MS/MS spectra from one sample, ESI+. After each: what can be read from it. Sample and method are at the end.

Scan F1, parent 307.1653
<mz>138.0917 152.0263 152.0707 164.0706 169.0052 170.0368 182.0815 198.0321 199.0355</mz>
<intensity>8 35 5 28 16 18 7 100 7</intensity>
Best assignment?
Ion formula C16H23N2O4+; adduct and structure open. A better scan would help confirm this. Some main peaks are unassigned, so the spectrum may be mixed. Elutes at 2.8 min.

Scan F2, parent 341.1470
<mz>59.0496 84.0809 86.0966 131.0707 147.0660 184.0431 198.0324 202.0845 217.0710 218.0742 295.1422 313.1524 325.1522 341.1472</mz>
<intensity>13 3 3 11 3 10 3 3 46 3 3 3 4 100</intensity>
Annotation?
Best ion formula, uncertain: C17H22N2NaO4+. Elutes at 3.2 min.
Peak assignments: 341.1472: C17H22N2NaO4+ precursor; 313.1524: C16H22N2NaO3+ (CO lost); 295.1422: C16H20N2NaO2+ (CH2O2 lost); 217.0710: C10H12NNaO3+•; 202.0845: C10H13NNaO2+ (C7H9NO2 lost); 147.0660: C6H11O4+ (C11H11N2Na lost); 131.0707: C6H11O3+; 86.0966: C5H12N+; 84.0809: C5H10N+; 59.0496: C3H7O+

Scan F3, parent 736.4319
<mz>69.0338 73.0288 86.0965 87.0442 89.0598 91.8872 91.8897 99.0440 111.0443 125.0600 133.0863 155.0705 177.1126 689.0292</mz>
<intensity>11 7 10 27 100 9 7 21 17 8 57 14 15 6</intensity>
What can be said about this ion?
C32H66NO17+; most likely C32H62O17 as [M+NH4]+. No structure assigned. Elutes at 2.9 min.
Ranked candidates for C32H62O17 [M+NH4]+: 0.12 OCCOCCOCCOCCOCCOCCOCCOC1COC2C(OCCOCCOCCOCCOCCOCCO)COC12 (in silico); 0.88 none of these
Peak assignments: 177.1126: C8H17O4+; 155.0705: C8H11O3+; 133.0863: C6H13O3+; 125.0600: C7H9O2+; 111.0443: C6H7O2+; 99.0440: C5H7O2+; 89.0598: C4H9O2+; 87.0442: C4H7O2+; 73.0288: C3H5O2+; 69.0338: C4H5O+

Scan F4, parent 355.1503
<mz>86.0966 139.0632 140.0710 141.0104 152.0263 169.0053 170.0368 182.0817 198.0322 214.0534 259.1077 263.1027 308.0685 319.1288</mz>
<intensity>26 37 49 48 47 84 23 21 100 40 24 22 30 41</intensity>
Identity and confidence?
Best ion formula, uncertain: C16H23N2O7+. A better scan would help confirm this. Elutes at 2.7 min.
Peak assignments: 319.1288: C16H19N2O5+ (2 H2O lost); 263.1027: C13H15N2O4+ (C3H8O3 lost); 259.1077: C14H15N2O3+ (C2H8O4 lost); 182.0817: C9H12NO3+ (C7H11NO4 lost); 170.0368: C11H6O2+•; 140.0710: C7H10NO2+; 139.0632: C7H9NO2+•; 86.0966: C5H12N+

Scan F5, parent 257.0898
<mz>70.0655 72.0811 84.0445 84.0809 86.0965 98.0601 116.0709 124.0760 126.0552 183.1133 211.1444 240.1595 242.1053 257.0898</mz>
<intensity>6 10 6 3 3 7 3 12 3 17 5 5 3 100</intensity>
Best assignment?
Ion formula C12H14N2NaO3+; adduct and structure open. This ion alone may not settle the call. Elutes at 2.8 min.
Peak assignments: 257.0898: C12H14N2NaO3+ precursor; 126.0552: C6H8NO2+ (C6H6NNaO lost); 124.0760: C7H10NO+ (C5H4NNaO2 lost); 116.0709: C5H10NO2+ (C7H4NNaO lost); 98.0601: C5H8NO+ (C7H6NNaO2 lost); 84.0809: C5H10N+ (C7H4NNaO3 lost); 84.0445: C4H6NO+ (C8H8NNaO2 lost); 72.0811: C4H10N+ (C8H4NNaO3 lost); 70.0655: C4H8N+ (C8H6NNaO3 lost)

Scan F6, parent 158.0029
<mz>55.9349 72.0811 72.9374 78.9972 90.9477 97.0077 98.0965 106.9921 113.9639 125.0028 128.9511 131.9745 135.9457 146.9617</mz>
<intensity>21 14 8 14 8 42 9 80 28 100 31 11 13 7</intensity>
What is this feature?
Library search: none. No confident formula. Elutes at 2.9 min.

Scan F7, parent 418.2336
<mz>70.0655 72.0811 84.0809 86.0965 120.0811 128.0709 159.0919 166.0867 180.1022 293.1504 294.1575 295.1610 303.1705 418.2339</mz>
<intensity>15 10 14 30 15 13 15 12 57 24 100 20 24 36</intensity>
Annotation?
Best ion formula, uncertain: C22H32N3O5+. Elutes at 3.0 min.
Peak assignments: 418.2339: C22H32N3O5+ precursor; 303.1705: C17H23N2O3+ (C5H9NO2 lost); 294.1575: C15H22N2O4+•; 293.1504: C15H21N2O4+ (C7H11NO lost); 180.1022: C10H14NO2+; 166.0867: C9H12NO2+; 159.0919: C10H11N2+; 128.0709: C6H10NO2+; 120.0811: C8H10N+; 86.0965: C5H12N+; 84.0809: C5H10N+; 72.0811: C4H10N+; 70.0655: C4H8N+

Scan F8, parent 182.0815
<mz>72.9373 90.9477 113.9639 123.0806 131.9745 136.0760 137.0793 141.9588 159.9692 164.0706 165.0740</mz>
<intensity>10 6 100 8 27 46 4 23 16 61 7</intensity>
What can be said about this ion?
C9H12NO3+; most likely C9H11NO3 as [M+H]+. No structure assigned. Some main peaks are unassigned, so the spectrum may be mixed. Elutes at 3.1 min.

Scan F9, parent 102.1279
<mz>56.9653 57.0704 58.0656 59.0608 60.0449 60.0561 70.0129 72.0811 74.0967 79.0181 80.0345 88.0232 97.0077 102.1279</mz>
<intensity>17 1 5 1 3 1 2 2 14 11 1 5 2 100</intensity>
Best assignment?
C6H16N+; most likely C6H15N as [M+H]+. No structure assigned. Elutes at 3.0 min.

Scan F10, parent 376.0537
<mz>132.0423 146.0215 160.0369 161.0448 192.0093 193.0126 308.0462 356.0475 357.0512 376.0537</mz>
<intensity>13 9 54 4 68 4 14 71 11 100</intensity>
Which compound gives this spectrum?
[M+Na]+ of C15H13F2N3O3S, probably 4'-O-Demethyl pantoprazole sulfide, COc1c(CSc2nc3ccc(OC(F)F)cc3[nH]2)[nH]ccc1=O. Class: Benzimidazoles. Elutes at 3.2 min.
Ranked candidates for C15H13F2N3O3S [M+Na]+: 0.75 4'-O-Demethyl pantoprazole sulfide, COc1c(CSc2nc3ccc(OC(F)F)cc3[nH]2)[nH]ccc1=O; 0.03 COc1c[nH]c(CSc2nc3ccc(OC(F)F)cc3[nH]2)cc1=O (in silico); 0.22 none of these
Peak assignments: 376.0537: C15H13F2N3NaO3S+ precursor; 356.0475: C15H12FN3NaO3S+ (HF lost); 308.0462: C14H11N3NaO2S+ (CH2F2O lost); 160.0369: C7H7NNaO2+; 146.0215: C6H5NNaO2+; 132.0423: C6H7NNaO+

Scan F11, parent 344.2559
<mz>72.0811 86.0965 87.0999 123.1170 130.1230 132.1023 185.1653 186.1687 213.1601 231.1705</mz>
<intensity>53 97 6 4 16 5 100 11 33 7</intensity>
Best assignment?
[M+H]+ of C17H33N3O4; a weak lead is Val-Leu-Ile, CCC(C)C(NC(=O)C(CC(C)C)NC(=O)C(N)C(C)C)C(=O)O or something close to it. Class: Polypeptides. Elutes at 2.7 min.
Ranked candidates for C17H33N3O4 [M+H]+: 0.06 Val-Ile-Ile, CCC(C)C(NC(=O)C(NC(=O)C(N)C(C)C)C(C)CC)C(=O)O; 0.04 Val-Ile-Leu, CCC(C)C(NC(=O)C(N)C(C)C)C(=O)NC(CC(C)C)C(=O)O; 0.03 Val-Leu-Ile, CCC(C)C(NC(=O)C(CC(C)C)NC(=O)C(N)C(C)C)C(=O)O; 0.87 none of these
Peak assignments: 231.1705: C11H23N2O3+ (C6H11NO lost); 213.1601: C11H21N2O2+ (C6H13NO2 lost); 185.1653: C10H21N2O+ (C7H13NO3 lost); 132.1023: C6H14NO2+; 130.1230: C7H16NO+; 123.1170: C9H15+; 86.0965: C5H12N+; 72.0811: C4H10N+

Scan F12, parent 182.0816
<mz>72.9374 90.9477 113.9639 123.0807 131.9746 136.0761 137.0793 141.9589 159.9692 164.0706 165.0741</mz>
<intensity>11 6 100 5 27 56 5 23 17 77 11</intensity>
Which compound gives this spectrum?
Best ion formula, uncertain: C9H12NO3+. Some main peaks are unassigned, so the spectrum may be mixed. Elutes at 2.7 min.

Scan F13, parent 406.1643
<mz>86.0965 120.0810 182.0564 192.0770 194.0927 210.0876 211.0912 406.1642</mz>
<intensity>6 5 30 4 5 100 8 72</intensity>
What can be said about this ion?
Best ion formula, uncertain: C19H25ClN5O3+. Elutes at 2.7 min.
Peak assignments: 406.1642: C19H25ClN5O3+ precursor; 210.0876: C9H12N3O3+ (C10H13ClN2 lost); 194.0927: C9H12N3O2+; 192.0770: C9H10N3O2+; 182.0564: C7H8N3O3+; 120.0810: C8H10N+; 86.0965: C5H12N+

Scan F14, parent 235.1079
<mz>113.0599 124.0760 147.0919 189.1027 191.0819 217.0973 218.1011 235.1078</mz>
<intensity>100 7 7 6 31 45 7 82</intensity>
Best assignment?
Ion formula C12H15N2O3+; adduct and structure open. A better scan would help confirm this. Elutes at 2.8 min.
Ranked candidates for C12H14N2O3 [M+H]+: 0.11 6-methyl-4-morpholin-4-yl-1H-furo[3,4-c]pyridin-3-one, Cc1cc2c(c(N3CCOCC3)n1)C(=O)OC2; 0.09 4-(2-hydroxyethyl)-6,7-dimethyl-1H-quinoxaline-2,3-dione, Cc1cc2[nH]c(=O)c(=O)n(CCO)c2cc1C; 0.80 none of these
Peak assignments: 235.1078: C12H15N2O3+ precursor; 217.0973: C12H13N2O2+ (H2O lost); 191.0819: C10H11N2O2+ (C2H4O lost); 189.1027: C11H13N2O+ (CH2O2 lost); 147.0919: C9H11N2+ (C3H4O3 lost); 124.0760: C7H10NO+ (C5H5NO2 lost); 113.0599: C6H9O2+ (C6H6N2O lost)

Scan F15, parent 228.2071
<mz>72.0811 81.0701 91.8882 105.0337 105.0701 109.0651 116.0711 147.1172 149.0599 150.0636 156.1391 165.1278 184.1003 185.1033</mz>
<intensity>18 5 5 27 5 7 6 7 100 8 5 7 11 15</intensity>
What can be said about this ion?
Best ion formula, uncertain: C12H26N3O+. This spectrum alone may not be enough to confirm it. Some main peaks are unassigned, so the spectrum may be mixed. Elutes at 3.2 min.

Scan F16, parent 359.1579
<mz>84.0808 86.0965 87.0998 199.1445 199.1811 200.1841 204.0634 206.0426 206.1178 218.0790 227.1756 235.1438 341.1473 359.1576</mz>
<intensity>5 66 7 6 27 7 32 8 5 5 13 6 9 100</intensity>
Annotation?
C17H24N2NaO5+; most likely C17H24N2O5 as [M+Na]+. No structure assigned. Elutes at 3.0 min.
Peak assignments: 359.1576: C17H24N2NaO5+ precursor; 341.1473: C17H22N2NaO4+ (H2O lost); 235.1438: C13H19N2O2+ (C4H5NaO3 lost); 218.0790: C10H13NNaO3+ (C7H11NO2 lost); 206.1178: C12H16NO2+ (C5H8NNaO3 lost); 206.0426: C8H9NNaO4+ (C9H15NO lost); 204.0634: C9H11NNaO3+ (C8H13NO2 lost); 199.1445: C10H19N2O2+ (C7H5NaO3 lost); 86.0965: C5H12N+; 84.0808: C5H10N+

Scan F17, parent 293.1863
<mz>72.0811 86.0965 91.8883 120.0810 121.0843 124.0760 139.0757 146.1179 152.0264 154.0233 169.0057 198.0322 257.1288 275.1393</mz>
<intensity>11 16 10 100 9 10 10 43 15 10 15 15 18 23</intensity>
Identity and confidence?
C16H25N2O3+; most likely C16H24N2O3 as [M+H]+. No structure assigned. Class: Carboxylic acids and derivatives. Elutes at 3.1 min.
Ranked candidates for C16H24N2O3 [M+H]+: 0.30 COC(=O)C(CC(C)C)NC(=O)C(N)Cc1ccccc1; 0.07 COC(=O)C(Cc1ccccc1)NC(=O)C(N)CC(C)C; 0.03 CCOC(=O)C(NC(=O)C(N)Cc1ccccc1)C(C)C (in silico); 0.60 none of these
Peak assignments: 146.1179: C7H16NO2+ (C9H9NO lost); 139.0757: C8H11O2+ (C8H14N2O lost); 124.0760: C7H10NO+ (C9H15NO2 lost); 120.0810: C8H10N+ (C8H15NO3 lost); 86.0965: C5H12N+; 72.0811: C4H10N+

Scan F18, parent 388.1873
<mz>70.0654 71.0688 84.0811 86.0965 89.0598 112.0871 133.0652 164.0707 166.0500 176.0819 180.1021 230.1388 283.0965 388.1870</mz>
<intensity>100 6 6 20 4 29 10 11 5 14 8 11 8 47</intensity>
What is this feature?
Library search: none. Ranked ion formulas (unconfirmed): C20H26N3O5+ (90% of fragment height). Small ions: 112.0871 C5H10N3+, 86.0965 C5H12N+, 84.0811 C5H10N+, 70.0654 C4H8N+. Elutes at 3.1 min.

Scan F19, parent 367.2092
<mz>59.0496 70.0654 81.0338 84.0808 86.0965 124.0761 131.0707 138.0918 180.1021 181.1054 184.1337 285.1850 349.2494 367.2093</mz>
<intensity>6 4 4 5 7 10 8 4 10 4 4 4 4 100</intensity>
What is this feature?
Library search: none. No confident formula. Small ions: 138.0918 C8H12NO+, 131.0707 C6H11O3+, 124.0761 C7H10NO+, 86.0965 C5H12N+, 84.0808 C5H10N+, 81.0338 C5H5O+, 70.0654 C4H8N+, 59.0496 C3H7O+. Elutes at 3.2 min.

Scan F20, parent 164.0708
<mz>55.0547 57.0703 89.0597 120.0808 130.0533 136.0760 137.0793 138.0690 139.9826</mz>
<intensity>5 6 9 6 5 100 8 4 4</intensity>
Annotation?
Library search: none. Ranked ion formulas (unconfirmed): C9H10NO2+ (64% of fragment height). Under C9H10NO2+: fragment formulas: 136.0760 C8H10NO+, 120.0808 C8H10N+, 55.0547 C4H7+. Precursor loses CO to 136.0760. Elutes at 2.7 min.

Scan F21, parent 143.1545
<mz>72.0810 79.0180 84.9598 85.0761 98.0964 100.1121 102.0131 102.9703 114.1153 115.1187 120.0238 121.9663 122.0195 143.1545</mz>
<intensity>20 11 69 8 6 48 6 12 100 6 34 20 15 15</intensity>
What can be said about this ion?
C8H19N2+; most likely C8H18N2 as [M+H]+. No structure assigned. Elutes at 3.1 min.
Peak assignments: 143.1545: C8H19N2+ precursor; 100.1121: C6H14N+ (C2H5N lost); 98.0964: C6H12N+ (C2H7N lost); 85.0761: C4H9N2+ (C4H10 lost); 72.0810: C4H10N+ (C4H9N lost)

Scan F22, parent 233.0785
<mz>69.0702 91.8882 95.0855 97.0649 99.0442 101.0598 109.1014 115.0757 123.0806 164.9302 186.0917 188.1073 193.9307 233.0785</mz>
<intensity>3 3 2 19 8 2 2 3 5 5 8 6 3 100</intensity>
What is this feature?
Best ion formula, uncertain: C11H14NaO4+. A better scan would help confirm this. Elutes at 3.2 min.
Peak assignments: 233.0785: C11H14NaO4+ precursor; 123.0806: C8H11O+ (C3H3NaO3 lost); 115.0757: C6H11O2+ (C5H3NaO2 lost); 109.1014: C8H13+ (C3HNaO4 lost); 101.0598: C5H9O2+ (C6H5NaO2 lost); 99.0442: C5H7O2+ (C6H7NaO2 lost); 97.0649: C6H9O+ (C5H5NaO3 lost); 95.0855: C7H11+ (C4H3NaO4 lost); 69.0702: C5H9+ (C6H5NaO4 lost)

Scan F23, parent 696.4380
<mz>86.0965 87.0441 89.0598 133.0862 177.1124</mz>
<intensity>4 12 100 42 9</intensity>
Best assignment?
[M+NH4]+ of C30H62O16, probably HO-PEG15-OH, OCCOCCOCCOCCOCCOCCOCCOCCOCCOCCOCCOCCOCCOCCOCCO. Elutes at 2.9 min.
Ranked candidates for C30H62O16 [M+NH4]+: 0.87 HO-PEG15-OH, OCCOCCOCCOCCOCCOCCOCCOCCOCCOCCOCCOCCOCCOCCOCCO; 0.13 none of these
Peak assignments: 177.1124: C8H17O4+ (piece *CCOCCOCCOCCO); 133.0862: C6H13O3+ (piece *CCOCCOCCO); 89.0598: C4H9O2+ (piece *CCOCCO); 87.0441: C4H7O2+

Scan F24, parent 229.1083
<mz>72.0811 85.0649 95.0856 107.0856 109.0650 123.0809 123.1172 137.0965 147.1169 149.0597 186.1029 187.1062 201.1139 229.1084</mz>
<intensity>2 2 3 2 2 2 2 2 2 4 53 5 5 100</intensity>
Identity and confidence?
Best ion formula, uncertain: C12H13N4O+. Elutes at 3.3 min.
Ranked candidates for C12H12N4O [M+H]+: 0.39 CC1(C)CC2(C)OC(=N)C1(C#N)C2(C#N)C#N; 0.61 none of these
Peak assignments: 229.1084: C12H13N4O+ precursor; 201.1139: C11H13N4+ (CO lost); 186.1029: C11H12N3+ (HNCO lost); 123.0809: C8H11O+ (C4H2N4 lost); 109.0650: C7H9O+ (C5H4N4 lost); 107.0856: C8H11+ (C4H2N4O lost); 85.0649: C5H9O+ (C7H4N4 lost)

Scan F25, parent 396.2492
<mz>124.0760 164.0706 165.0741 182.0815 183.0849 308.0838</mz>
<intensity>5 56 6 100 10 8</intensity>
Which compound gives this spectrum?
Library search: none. Ranked ion formulas (unconfirmed): C20H34N3O5+ (83% of fragment height). Top candidate: [M+H]+ of C20H33N3O5. Under C20H34N3O5+: assigned ions: 182.0815 C9H12NO3+, 164.0706 C9H10NO2+, 124.0760 C7H10NO+. Elutes at 3.1 min.

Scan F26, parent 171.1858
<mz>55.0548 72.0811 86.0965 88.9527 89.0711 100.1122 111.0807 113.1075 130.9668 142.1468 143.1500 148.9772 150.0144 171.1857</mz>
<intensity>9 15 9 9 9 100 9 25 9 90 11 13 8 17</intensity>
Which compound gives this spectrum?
C10H23N2+; most likely C10H22N2 as [M+H]+. No structure assigned. Elutes at 3.0 min.
Ranked candidates for C10H22N2 [M+H]+: 0.15 N,N,N',N'-tetraethylethene-1,2-diamine, CCN(C=CN(CC)CC)CC; 0.85 none of these
Peak assignments: 171.1857: C10H23N2+ precursor; 113.1075: C6H13N2+ (C4H10 lost); 100.1122: C6H14N+ (C4H9N lost); 86.0965: C5H12N+ (C5H11N lost); 72.0811: C4H10N+ (C6H13N lost); 55.0548: C4H7+ (C6H16N2 lost)

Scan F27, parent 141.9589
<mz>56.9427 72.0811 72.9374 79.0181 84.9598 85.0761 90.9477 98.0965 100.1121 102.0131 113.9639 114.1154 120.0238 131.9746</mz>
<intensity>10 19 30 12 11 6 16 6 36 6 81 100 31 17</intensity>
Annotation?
Reads as inorganic or metal-containing ion. Elutes at 3.1 min.

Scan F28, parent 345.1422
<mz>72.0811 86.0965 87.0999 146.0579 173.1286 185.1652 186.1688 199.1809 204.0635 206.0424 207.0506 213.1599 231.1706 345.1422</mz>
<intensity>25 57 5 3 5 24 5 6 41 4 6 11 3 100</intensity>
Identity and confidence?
Best ion formula, uncertain: C16H22N2NaO5+. This ion alone may not settle the call. Elutes at 2.7 min.
Peak assignments: 345.1422: C16H22N2NaO5+ precursor; 207.0506: C8H10NNaO4+•; 206.0424: C8H9NNaO4+ (C8H13NO lost); 204.0635: C9H11NNaO3+ (C7H11NO2 lost); 173.1286: C8H17N2O2+ (C8H5NaO3 lost); 146.0579: C7H9NNaO+ (C9H13NO4 lost); 86.0965: C5H12N+; 72.0811: C4H10N+

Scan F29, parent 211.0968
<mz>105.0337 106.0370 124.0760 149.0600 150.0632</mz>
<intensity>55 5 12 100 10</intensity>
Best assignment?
[M+H]+ of C11H14O4, probably 2-(2-Hydroxyethoxy)ethyl benzoate, O=C(OCCOCCO)c1ccccc1. Class: Benzene and substituted derivatives. Elutes at 3.2 min.
Ranked candidates for C11H14O4 [M+H]+: 0.75 2-(2-Hydroxyethoxy)ethyl benzoate, O=C(OCCOCCO)c1ccccc1; 0.25 none of these
Peak assignments: 149.0600: C9H9O2+ (piece *CCOC(=O)c1ccccc1); 105.0337: C7H5O+ benzoyl

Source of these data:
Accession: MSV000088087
